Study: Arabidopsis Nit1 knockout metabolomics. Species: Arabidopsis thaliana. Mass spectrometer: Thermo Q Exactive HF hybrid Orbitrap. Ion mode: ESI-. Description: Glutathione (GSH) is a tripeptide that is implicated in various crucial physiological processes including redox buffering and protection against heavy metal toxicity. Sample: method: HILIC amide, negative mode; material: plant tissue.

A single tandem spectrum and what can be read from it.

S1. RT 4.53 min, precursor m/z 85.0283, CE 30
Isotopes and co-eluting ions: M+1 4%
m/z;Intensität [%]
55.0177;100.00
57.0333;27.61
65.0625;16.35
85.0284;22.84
Likely formula C4H6O2 ([M-H]-, ion C4H5O2-). Estimated probability 0.89.
Peak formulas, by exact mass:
  55.0177 = C3H3O- (CH2O lost)
  57.0333 = C3H5O- (CO lost)
  85.0284 = C4H5O2- precursor
Possible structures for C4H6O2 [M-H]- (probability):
  7% Cyclopropane carboxylic acid, O=C(O)C1CC1
  3% 3-methyl-2H-oxet-4-ol, CC1=C(O)OC1
  90% not listed
